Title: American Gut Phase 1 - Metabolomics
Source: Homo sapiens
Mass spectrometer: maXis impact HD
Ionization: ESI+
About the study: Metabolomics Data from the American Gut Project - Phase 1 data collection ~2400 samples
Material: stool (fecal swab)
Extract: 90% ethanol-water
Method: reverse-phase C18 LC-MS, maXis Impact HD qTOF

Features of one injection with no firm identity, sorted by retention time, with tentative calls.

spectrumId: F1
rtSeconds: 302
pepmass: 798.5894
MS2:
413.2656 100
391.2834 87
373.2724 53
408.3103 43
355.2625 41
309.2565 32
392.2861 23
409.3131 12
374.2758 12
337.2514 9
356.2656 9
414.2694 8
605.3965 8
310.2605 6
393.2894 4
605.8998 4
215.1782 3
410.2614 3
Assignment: Ion formula probably C48H80NO8+. Another ion of the same compound would help confirm this.

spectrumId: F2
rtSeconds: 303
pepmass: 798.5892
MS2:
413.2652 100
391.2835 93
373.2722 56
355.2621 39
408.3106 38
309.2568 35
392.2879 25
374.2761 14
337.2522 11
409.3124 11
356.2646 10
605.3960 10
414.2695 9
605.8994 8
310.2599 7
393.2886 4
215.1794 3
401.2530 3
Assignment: Ion formula probably C48H80NO8+. Another ion of the same compound would help confirm this.

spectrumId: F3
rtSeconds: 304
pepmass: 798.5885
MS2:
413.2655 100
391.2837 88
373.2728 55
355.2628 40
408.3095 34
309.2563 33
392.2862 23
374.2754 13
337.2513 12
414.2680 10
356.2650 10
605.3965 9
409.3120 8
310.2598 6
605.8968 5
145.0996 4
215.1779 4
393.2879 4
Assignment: Ion formula probably C48H80NO8+. Another ion of the same compound would help confirm this.

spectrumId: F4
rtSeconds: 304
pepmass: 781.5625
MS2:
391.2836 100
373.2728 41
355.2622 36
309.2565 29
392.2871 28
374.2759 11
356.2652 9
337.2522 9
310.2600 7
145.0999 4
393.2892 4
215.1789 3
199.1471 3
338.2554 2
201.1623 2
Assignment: Ion formula C48H77O8+; adduct and structure open.

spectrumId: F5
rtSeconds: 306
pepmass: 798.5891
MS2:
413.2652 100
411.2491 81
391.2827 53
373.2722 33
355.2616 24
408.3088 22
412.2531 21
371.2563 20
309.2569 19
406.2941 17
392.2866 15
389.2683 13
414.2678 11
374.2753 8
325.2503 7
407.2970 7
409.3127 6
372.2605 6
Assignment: Ion formula probably C48H80NO8+. Another ion of the same compound would help confirm this.

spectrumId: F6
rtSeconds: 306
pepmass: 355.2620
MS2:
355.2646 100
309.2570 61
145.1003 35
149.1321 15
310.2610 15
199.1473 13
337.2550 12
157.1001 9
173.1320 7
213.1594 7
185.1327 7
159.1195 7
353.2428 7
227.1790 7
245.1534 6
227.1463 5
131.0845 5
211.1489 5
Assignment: Small ions: 173.1320 C13H17+, 157.1001 C12H13+, 149.1321 C11H17+, 145.1003 C11H13+, 131.0845 C10H11+. Formula: undetermined. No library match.

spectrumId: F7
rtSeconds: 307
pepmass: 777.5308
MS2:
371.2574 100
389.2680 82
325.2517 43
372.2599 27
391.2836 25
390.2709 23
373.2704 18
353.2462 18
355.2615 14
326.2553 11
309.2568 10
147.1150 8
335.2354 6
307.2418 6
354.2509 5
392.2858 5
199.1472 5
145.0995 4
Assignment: Main product ions: 373.2704 C24H37O3+, 355.2615 C24H35O2+, 353.2462 C24H33O2+, 325.2517 C23H33O+. Ion formula C48H73O8+; adduct and structure open.

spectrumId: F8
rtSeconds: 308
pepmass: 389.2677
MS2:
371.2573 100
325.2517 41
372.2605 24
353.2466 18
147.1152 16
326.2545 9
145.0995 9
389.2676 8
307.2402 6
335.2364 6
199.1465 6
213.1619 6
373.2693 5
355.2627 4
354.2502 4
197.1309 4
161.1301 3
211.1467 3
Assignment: Fragment formulas: 353.2466 C24H33O2+, 325.2517 C23H33O+, 147.1152 C11H15+. Ion formula C24H37O4+; adduct and structure open.

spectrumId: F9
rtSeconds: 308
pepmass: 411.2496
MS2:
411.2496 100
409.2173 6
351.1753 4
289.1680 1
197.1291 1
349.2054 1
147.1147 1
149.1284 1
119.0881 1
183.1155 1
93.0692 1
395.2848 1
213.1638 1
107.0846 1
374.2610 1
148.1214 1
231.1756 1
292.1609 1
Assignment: Ion formula probably C24H36NaO4+. A better scan would help confirm this.

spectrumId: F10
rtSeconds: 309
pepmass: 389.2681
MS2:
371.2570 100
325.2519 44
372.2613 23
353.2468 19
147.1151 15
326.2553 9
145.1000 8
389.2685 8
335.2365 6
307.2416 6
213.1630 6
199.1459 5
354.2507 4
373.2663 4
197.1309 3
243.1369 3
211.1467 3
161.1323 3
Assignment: Neutral losses: H2O to 371.2570, CH2O2 + H2O to 325.2519. Tentatively 3,12-Diketocholanic acid, CC(CCC(=O)O)C1CCC2C3CCC4CC(=O)CCC4(C)C3CC(=O)C12C or a related isomer (C24H36O4, [M+H]+). Class: Steroids and steroid derivatives.
Possible structures for C24H36O4 [M+H]+ (probability): 3,12-Diketocholanic acid, CC(CCC(=O)O)C1CCC2C3CCC4CC(=O)CCC4(C)C3CC(=O)C12C, p=32%; 7,12-Dioxo-5beta-cholan-24-oic acid, CC(CCC(=O)O)C1CCC2C3C(=O)CC4CCCCC4(C)C3CC(=O)C12C, p=5%; not listed, p=63%

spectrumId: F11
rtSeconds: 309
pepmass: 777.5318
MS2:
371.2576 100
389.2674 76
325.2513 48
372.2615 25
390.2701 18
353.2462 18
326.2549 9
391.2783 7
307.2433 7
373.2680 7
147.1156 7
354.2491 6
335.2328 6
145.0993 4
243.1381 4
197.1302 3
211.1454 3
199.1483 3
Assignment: Ion formula C48H73O8+; adduct and structure open.

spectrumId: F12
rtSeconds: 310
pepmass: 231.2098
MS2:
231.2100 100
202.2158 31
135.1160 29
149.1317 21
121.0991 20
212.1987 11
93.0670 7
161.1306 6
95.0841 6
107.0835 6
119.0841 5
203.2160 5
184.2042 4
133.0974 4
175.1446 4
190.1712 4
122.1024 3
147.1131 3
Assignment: Ion formula C17H27+; adduct and structure open. A better scan would help confirm this.
Possible structures for C17H28O [M+H-H2O]+ (probability): OC1(C2CCC3CCCCC3C2)C2CCCCC21, p=10%; 8-(cyclohepten-1-yl)spiro[4.5]decan-8-ol, OC1(C2=CCCCCC2)CCC2(CCCC2)CC1, p=5%; di(cycloocten-1-yl)methanol, OC(C1=CCCCCCC1)C1=CCCCCCC1, p=4%; not listed, p=81%

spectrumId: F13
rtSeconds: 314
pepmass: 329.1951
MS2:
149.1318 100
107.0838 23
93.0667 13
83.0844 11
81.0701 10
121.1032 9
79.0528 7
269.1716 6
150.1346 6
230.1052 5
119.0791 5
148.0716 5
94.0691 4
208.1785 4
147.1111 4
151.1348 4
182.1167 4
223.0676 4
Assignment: Neutral losses: C6H12O6 to 149.1318. Ion formula C17H29O6+; adduct and structure open. A better scan would help confirm this.

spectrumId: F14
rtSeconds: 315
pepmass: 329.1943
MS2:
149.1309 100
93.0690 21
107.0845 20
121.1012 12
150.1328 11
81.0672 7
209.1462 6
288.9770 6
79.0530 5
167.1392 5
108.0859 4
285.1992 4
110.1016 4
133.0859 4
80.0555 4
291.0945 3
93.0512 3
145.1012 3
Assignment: Neutral losses: C6H12O6 to 149.1309. Ion formula C17H29O6+; adduct and structure open. A better scan would help confirm this.

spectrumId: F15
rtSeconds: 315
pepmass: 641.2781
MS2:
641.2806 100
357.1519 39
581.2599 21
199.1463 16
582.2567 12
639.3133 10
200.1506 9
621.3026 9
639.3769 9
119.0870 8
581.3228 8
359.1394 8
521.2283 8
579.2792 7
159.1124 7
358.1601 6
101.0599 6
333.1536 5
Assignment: Formula: undetermined. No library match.

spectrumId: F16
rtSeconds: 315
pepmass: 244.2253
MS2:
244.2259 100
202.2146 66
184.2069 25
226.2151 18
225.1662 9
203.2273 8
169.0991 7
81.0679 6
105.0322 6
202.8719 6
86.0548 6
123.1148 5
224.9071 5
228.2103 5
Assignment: Neutral losses: C2H2O to 202.2146. Ion formula C14H30NO2+; adduct and structure open. A better scan would help confirm this.
Possible structures (probability): N-lauroylethanolamine, CCCCCCCCCCCC(=O)NCCO as [M+H]+, p=19%; delta-Tetradecalactone, CCCCCCCCCC1CCCC(=O)O1 as [M+NH4]+, p=6%; not listed, p=75%

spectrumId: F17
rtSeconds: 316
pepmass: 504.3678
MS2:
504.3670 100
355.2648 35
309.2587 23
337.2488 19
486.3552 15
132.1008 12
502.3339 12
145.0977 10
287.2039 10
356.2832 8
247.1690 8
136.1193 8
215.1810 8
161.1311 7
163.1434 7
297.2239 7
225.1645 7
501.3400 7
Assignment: Neutral losses: H2O to 486.3552. Ion formula probably C30H50NO5+. A better scan would help confirm this.

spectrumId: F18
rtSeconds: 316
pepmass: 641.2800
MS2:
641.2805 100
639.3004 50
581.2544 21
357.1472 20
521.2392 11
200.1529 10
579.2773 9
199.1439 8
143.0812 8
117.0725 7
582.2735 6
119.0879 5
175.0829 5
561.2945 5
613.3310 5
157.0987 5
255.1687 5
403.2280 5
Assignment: Neutral losses: C2H4O2 to 581.2544. Formula: undetermined. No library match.

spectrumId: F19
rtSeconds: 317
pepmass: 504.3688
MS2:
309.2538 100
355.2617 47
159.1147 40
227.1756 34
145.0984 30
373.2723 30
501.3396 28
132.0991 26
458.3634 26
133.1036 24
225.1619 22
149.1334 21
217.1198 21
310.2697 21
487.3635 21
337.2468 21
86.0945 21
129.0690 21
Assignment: Assigned ions: 355.2617 C24H35O2+, 309.2538 C23H33+, 227.1756 C17H23+, 225.1619 C17H21+, 217.1198 C14H17O2+, 159.1147 C12H15+. Ion formula probably C30H50NO5+.

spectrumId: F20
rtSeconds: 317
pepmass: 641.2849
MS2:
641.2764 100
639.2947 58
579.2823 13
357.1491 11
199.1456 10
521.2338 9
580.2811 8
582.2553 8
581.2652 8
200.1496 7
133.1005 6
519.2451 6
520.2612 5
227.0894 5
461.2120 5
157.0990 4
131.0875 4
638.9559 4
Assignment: Small ions: 157.0990 C12H13+, 133.1005 C10H13+. Formula: undetermined. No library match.

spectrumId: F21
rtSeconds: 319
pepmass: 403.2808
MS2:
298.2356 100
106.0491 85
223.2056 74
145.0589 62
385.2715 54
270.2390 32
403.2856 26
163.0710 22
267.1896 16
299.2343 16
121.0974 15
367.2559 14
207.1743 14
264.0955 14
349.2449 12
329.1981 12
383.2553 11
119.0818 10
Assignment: Neutral losses: 2 H2O to 367.2559. Ion formula probably C20H39N2O6+. A better scan would help confirm this.

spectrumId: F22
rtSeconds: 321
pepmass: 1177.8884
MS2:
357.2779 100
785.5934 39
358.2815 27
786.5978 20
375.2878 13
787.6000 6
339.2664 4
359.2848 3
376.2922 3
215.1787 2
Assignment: Ion formula probably C71H122N2O9P+. A better scan would help confirm this.

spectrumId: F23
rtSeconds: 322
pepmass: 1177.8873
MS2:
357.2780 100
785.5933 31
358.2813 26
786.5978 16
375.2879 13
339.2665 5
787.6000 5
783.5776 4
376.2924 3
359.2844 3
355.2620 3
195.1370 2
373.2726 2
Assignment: Ion formula probably C71H122N2O9P+. A better scan would help confirm this.

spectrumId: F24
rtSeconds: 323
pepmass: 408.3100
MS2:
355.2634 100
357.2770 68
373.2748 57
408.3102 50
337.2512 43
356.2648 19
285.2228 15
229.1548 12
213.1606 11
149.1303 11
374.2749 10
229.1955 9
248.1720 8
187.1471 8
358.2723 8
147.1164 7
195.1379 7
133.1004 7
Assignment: Ion formula C24H42NO4+; adduct and structure open. A better scan would help confirm this.

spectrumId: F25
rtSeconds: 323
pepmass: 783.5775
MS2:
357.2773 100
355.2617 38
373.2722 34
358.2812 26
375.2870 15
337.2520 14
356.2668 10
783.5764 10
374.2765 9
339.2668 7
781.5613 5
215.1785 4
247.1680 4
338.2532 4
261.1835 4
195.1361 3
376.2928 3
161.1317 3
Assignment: Tentatively CC(CCC(=O)O)C1CCC2C3C(O)CC4CC(OC(=O)CCC(C)C5CCC6C7C(O)CC8CC(O)CCC8(C)C7CC(O)C56C)CCC4(C)C3CCC12C or a related isomer (C48H78O8, [M+H]+).
Possible structures for C48H78O8 [M+H]+ (probability): CC(CCC(=O)O)C1CCC2C3C(O)CC4CC(OC(=O)CCC(C)C5CCC6C7C(O)CC8CC(O)CCC8(C)C7CC(O)C56C)CCC4(C)C3CCC12C, p=38%; CC(CCC(=O)OC1CCC2(C)C(C1)CC(O)C1C2CC(O)C2(C)C(C(C)CCC(=O)O)CCC12)C1CCC2C3CCC4CC(O)CCC4(C)C3CC(O)C12C, p=10%; CC(CCC(=O)OC1CCC2(C)C(C1)CC(O)C1C2CC(O)C2(C)C(C(C)CCC(=O)O)CCC12)C1CCC2C3C(O)CC4CC(O)CCC4(C)C3CCC12C, p=7%; not listed, p=45%
